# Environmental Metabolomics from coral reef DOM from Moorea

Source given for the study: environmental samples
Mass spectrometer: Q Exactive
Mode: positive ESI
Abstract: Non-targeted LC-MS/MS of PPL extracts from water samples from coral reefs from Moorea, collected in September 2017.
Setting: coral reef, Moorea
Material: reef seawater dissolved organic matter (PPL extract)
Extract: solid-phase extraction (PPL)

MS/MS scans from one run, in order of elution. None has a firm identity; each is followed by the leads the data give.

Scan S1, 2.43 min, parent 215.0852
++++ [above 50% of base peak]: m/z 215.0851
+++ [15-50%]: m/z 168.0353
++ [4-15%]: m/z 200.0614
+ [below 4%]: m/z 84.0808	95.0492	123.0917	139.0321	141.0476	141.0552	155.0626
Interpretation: Formula candidates: C9H15N2O2S+ 0.77. The first would be C9H14N2O2S as [M+H]+. Assuming C9H15N2O2S+: fragments: 141.0476 C6H9N2S+, 139.0321 C6H7N2S+, 123.0917 C7H11N2+, 95.0492 C6H7O+, 84.0808 C5H10N+. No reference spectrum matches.

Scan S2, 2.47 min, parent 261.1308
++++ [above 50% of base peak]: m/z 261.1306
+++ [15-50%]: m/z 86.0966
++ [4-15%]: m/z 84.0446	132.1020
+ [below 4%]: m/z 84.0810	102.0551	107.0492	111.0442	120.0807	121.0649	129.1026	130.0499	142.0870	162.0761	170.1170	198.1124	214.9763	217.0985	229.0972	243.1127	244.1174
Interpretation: Fragments with one fitting formula: 132.1020 C6H14NO2+, 129.1026 C6H13N2O+, 102.0551 C4H8NO2+, 86.0966 C5H12N+, 84.0810 C5H10N+, 84.0446 C4H6NO+. Possible markers: 86.0966 (leucine or isoleucine immonium), 84.0446 (glutamate or glutamine fragment). Formula candidates: C8H17N6O4+ 0.21. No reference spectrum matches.

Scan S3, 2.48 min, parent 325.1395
++++ [above 50% of base peak]: m/z 307.1290 [C15H19N2O5+ (loss of H2O)]	325.1398 [C15H21N2O6+ precursor]
+++ [15-50%]: m/z 84.0809 [C5H10N+]	124.0428	134.0271	195.0798 [C14H11O+ (loss of CH10N2O5)]	279.1335 [C14H19N2O4+ (loss of CH2O2)]
++ [4-15%]: m/z 84.0447 [C4H6NO+]	86.0965 [C5H12N+]	87.0441 [C4H7O2+]	110.0713	111.0439 [C6H7O2+]	116.0706 [C5H10NO2+]	120.0807 [C8H10N+]	129.1023 [C6H13N2O+ (loss of C9H8O5)]	152.0706 [C8H10NO2+ (loss of C7H11NO4)]	163.0537 [C13H7+ (loss of C2H14N2O6)]	218.1180 [C13H16NO2+ (loss of C2H5NO4)]	220.0971 [C12H14NO3+ (loss of C3H7NO3)]	234.1123 [C13H16NO3+ (loss of C2H5NO3)]	235.1432	237.0868 [C11H13N2O4+ (loss of C4H8O2)]	244.0961 [C14H14NO3+ (loss of CH7NO3)]	247.1070 [C13H15N2O3+ (loss of C2H6O3)]	261.1208	262.1065	263.1392 [C14H19N2O3+ (loss of CH2O3)]	265.1186 [C13H17N2O4+ (loss of C2H4O2)]	275.1033 [C14H15N2O4+ (loss of CH6O2)]	280.1185 [C14H18NO5+ (loss of CH3NO)]	289.1169	290.1042	293.1132 [C14H17N2O5+ (loss of CH4O)]	293.1546	307.0901	308.1097
Interpretation: C15H21N2O6+; most likely C15H20N2O6 as [M+H]+. No structure assigned. (p = 0.84)

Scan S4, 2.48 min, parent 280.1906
++++ [above 50% of base peak]: m/z 280.1906 [C16H26NO3+ precursor]
++ [4-15%]: m/z 86.0965 [C5H12N+ (loss of C11H14O3)]	164.1435 [C11H18N+ (loss of C5H8O3)]	262.1064
+ [below 4%]: m/z 84.0445 [C4H6NO+ (loss of C12H20O2)]	84.0809 [C5H10N+ (loss of C11H16O3)]	120.0809 [C8H10N+ (loss of C8H16O3)]	124.0397 [C6H6NO2+ (loss of C10H20O)]	127.0391 [C6H7O3+ (loss of C10H19N)]	129.1025	136.0524 [C8H8O2+•]	136.0753 [C8H10NO+ (loss of C8H16O2)]	156.0657 [C7H10NO3+ (loss of C9H16)]	160.0759	173.1286	174.0915	176.1067 [C11H14NO+ (loss of C5H12O2)]	178.0862 [C10H12NO2+ (loss of C6H14O)]	188.0913	202.0874	204.1019	206.0813	206.1176 [C12H16NO2+ (loss of C4H10O)]	213.9783	220.0963	220.1324 [C13H18NO2+ (loss of C3H8O)]	222.1125 [C12H16NO3+ (loss of C4H10)]	222.1495 [C13H20NO2+ (loss of C3H6O)]	234.1115	234.1496 [C14H20NO2+ (loss of C2H6O)]	248.0920	248.1291	262.1452	262.1810 [C16H24NO2+ (loss of H2O)]	263.1060	263.1395
Interpretation: The ion is C16H26NO3+. (p = 0.98)

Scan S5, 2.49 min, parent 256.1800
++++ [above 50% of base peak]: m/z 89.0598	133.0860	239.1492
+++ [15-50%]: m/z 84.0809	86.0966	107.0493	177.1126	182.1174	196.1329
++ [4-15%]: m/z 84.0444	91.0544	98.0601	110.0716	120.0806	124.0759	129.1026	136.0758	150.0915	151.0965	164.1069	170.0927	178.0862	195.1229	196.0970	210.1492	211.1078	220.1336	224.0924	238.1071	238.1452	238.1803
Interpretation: Fragments with one fitting formula: 120.0806 C8H10N+, 110.0716 C5H8N3+, 91.0544 C7H7+, 86.0966 C5H12N+, 84.0809 C5H10N+. Possible markers: 86.0966 (leucine or isoleucine immonium), 84.0809 (lysine or pipecolate immonium). No confident formula. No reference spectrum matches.

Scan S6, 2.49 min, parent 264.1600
++++ [above 50% of base peak]: m/z 264.1595 [C15H22NO3+ precursor]
+ [below 4%]: m/z 84.0447 [C4H6NO+ (loss of C11H16O2)]	84.0808 [C5H10N+ (loss of C10H12O3)]	86.0602 [C4H8NO+ (loss of C11H14O2)]	86.0966 [C5H12N+ (loss of C10H10O3)]	110.0713	111.0439 [C6H7O2+ (loss of C9H15NO)]	115.0390 [C5H7O3+ (loss of C10H15N)]	119.0855 [C9H11+ (loss of C6H11NO3)]	120.0808 [C8H10N+ (loss of C7H12O3)]	126.0550 [C6H8NO2+ (loss of C9H14O)]	128.0705 [C6H10NO2+ (loss of C9H12O)]	129.1022	136.0757 [C8H10NO+ (loss of C7H12O2)]	140.0712 [C7H10NO2+ (loss of C8H12O)]	162.0914 [C10H12NO+ (loss of C5H10O2)]	166.1592 [C11H20N+ (loss of C4H2O3)]	172.1123 [C12H14N+ (loss of C3H8O3)]	176.1068 [C11H14NO+ (loss of C4H8O2)]	182.0811 [C9H12NO3+ (loss of C6H10)]	186.1279 [C13H16N+ (loss of C2H6O3)]	190.0861 [C11H12NO2+ (loss of C4H10O)]	190.1228 [C12H16NO+ (loss of C3H6O2)]	200.0915	204.1018 [C12H14NO2+ (loss of C3H8O)]	204.1384 [C13H18NO+ (loss of C2H4O2)]	214.1227 [C14H16NO+ (loss of CH6O2)]	218.1178 [C13H16NO2+ (loss of C2H6O)]	218.1538 [C14H20NO+ (loss of CH2O2)]	220.1326 [C13H18NO2+ (loss of C2H4O)]	232.1175	246.1113	246.1505	247.1092
Interpretation: Ion formula probably C15H22NO3+. (p = 0.84)

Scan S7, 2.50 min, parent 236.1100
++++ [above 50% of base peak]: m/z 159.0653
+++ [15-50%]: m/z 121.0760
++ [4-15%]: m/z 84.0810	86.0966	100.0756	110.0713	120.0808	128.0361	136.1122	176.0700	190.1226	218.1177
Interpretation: Fragments with one fitting formula: 110.0713 C5H8N3+, 100.0756 C5H10NO+, 86.0966 C5H12N+, 84.0810 C5H10N+. No confident formula. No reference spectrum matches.

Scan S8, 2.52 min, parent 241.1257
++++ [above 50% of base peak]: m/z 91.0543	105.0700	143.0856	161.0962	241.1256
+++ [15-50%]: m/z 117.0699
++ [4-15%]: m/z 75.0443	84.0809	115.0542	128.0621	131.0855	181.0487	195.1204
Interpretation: Formula candidates: C13H21O2S+ 0.87. Assuming C13H21O2S+: main product ions: 195.1204 C12H19S+, 161.0962 C11H13O+, 143.0856 C11H11+, 131.0855 C10H11+, 117.0699 C9H9+, 115.0542 C9H7+, 105.0700 C8H9+, 91.0543 C7H7+, 75.0443 C3H7O2+. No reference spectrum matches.

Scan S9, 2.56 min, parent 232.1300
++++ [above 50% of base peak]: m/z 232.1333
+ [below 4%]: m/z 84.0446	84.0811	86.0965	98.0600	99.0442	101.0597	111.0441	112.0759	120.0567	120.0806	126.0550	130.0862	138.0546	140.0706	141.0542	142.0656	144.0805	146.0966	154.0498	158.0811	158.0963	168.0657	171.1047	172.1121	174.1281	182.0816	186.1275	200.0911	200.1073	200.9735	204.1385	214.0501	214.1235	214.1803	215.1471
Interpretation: Fragments with one fitting formula: 158.0963 C11H12N+, 158.0811 C7H12NO3+, 140.0706 C7H10NO2+, 130.0862 C6H12NO2+, 126.0550 C6H8NO2+, 120.0806 C8H10N+, 112.0759 C6H10NO+, 111.0441 C6H7O2+, 101.0597 C5H9O2+, 99.0442 C5H7O2+, 98.0600 C5H8NO+, 86.0965 C5H12N+, 84.0811 C5H10N+, 84.0446 C4H6NO+. Possible markers: 120.0806 (phenylalanine immonium), 86.0965 (leucine or isoleucine immonium), 84.0811 (lysine or pipecolate immonium). No confident formula. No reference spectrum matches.

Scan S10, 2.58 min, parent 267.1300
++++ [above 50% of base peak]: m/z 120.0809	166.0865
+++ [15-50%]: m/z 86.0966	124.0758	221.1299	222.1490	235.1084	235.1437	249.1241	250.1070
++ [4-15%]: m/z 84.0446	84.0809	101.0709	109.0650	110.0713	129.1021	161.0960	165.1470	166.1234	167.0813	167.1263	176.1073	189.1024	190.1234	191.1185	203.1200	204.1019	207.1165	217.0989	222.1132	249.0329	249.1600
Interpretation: Fragments with one fitting formula: 129.1021 C6H13N2O+, 124.0758 C7H10NO+, 109.0650 C7H9O+, 86.0966 C5H12N+, 84.0809 C5H10N+, 84.0446 C4H6NO+. Possible markers: 86.0966 (leucine or isoleucine immonium). No confident formula. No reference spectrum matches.

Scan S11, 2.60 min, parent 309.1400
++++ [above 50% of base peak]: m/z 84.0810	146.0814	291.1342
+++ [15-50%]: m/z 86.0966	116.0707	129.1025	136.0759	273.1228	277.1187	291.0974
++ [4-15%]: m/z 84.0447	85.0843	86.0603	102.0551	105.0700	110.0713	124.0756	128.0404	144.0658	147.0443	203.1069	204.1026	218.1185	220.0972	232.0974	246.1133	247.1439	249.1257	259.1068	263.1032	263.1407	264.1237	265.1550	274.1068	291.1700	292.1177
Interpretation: Fragments with one fitting formula: 146.0814 C6H12NO3+, 144.0658 C6H10NO3+, 136.0759 C8H10NO+, 129.1025 C6H13N2O+, 124.0756 C7H10NO+, 116.0707 C5H10NO2+, 110.0713 C5H8N3+, 105.0700 C8H9+, 102.0551 C4H8NO2+, 86.0966 C5H12N+, 86.0603 C4H8NO+, 84.0810 C5H10N+, 84.0447 C4H6NO+. Possible markers: 136.0759 (tyrosine immonium), 86.0966 (leucine or isoleucine immonium), 84.0810 (lysine or pipecolate immonium). No confident formula. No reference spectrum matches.

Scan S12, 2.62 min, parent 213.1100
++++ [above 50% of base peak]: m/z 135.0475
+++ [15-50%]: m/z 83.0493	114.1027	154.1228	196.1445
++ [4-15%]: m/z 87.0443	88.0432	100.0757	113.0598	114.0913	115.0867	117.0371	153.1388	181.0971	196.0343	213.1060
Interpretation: Fragments with one fitting formula: 114.1027 C5H12N3+. No confident formula. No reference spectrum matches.

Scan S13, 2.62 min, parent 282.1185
++++ [above 50% of base peak]: m/z 197.0447 [C9H9O5+ (loss of CH11NO3)]
+++ [15-50%]: m/z 127.0391 [C6H7O3+ (loss of C4H13NO5)]	169.0498 [C8H9O4+ (loss of C2H11NO4)]
++ [4-15%]: m/z 137.0235 [C7H5O3+ (loss of C3H15NO5)]	215.0552 [C9H11O6+ (loss of CH9NO2)]	233.0658 [C9H13O7+ (loss of CH7NO)]
Interpretation: C10H20NO8+; most likely C10H16O8 as [M+NH4]+. No structure assigned. (p = 0.89)

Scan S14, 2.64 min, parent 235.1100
++++ [above 50% of base peak]: m/z 175.0869 [C10H11N2O+ (loss of C2H4O2)]
+++ [15-50%]: m/z 130.0652 [C9H8N+ (loss of C3H7NO3)]	158.0603 [C10H8NO+ (loss of C2H7NO2)]	235.1082 [C12H15N2O3+ precursor]
++ [4-15%]: m/z 132.0445 [C8H6NO+ (loss of C4H9NO2)]	157.0763 [C10H9N2+ (loss of C2H6O3)]	217.0982 [C12H13N2O2+ (loss of H2O)]	218.0812 [C12H12NO3+ (loss of NH3)]
Interpretation: C12H15N2O3+; most likely C12H14N2O3 as [M+H]+. No structure assigned. (p = 0.87)

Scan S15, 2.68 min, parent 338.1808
++++ [above 50% of base peak]: m/z 130.0864 [C6H12NO2+]	306.1546 [C13H24NO7+ (loss of CH4O)]
+++ [15-50%]: m/z 87.0443 [C4H7O2+]	98.0602 [C5H8NO+]
++ [4-15%]: m/z 84.0446 [C4H6NO+]	84.0810 [C5H10N+]	85.0286 [C4H5O2+]	86.0967 [C5H12N+]	88.0393 [C3H6NO2+]	88.0758 [C4H10NO+]	99.0442 [C5H7O2+]	102.0552 [C4H8NO2+]	110.0716	111.0442 [C6H7O2+]	112.0757 [C6H10NO+]	113.0597 [C6H9O2+]	116.0705 [C5H10NO2+]	120.0810 [C8H10N+]	121.0283 [C7H5O2+]	126.0553 [C6H8NO2+]	127.0391 [C6H7O3+]	129.1026	130.0500 [C5H8NO3+]	131.0704 [C6H11O3+]	136.0758 [C8H10NO+]	138.0554 [C7H8NO2+]	139.0390 [C7H7O3+ (loss of C7H21NO5)]	144.1021 [C7H14NO2+ (loss of C7H14O6)]	167.0339 [C8H7O4+ (loss of C6H21NO4)]	181.0492 [C9H9O4+ (loss of C5H19NO4)]	274.1294 [C12H20NO6+ (loss of C2H8O2)]	288.1437 [C13H22NO6+ (loss of CH6O2)]	320.1126	320.1553	321.1119	321.1379
Interpretation: C14H28NO8+; most likely C14H27NO8 as [M+H]+. No structure assigned. This scan alone may not settle the call. (p = 0.79)

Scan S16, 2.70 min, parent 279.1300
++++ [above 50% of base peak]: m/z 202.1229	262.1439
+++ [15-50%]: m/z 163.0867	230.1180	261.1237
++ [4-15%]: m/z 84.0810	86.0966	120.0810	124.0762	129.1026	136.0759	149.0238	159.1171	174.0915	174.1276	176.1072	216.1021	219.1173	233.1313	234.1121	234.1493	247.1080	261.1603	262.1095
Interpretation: Fragments with one fitting formula: 129.1026 C6H13N2O+, 120.0810 C8H10N+, 86.0966 C5H12N+, 84.0810 C5H10N+. No confident formula. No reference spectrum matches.
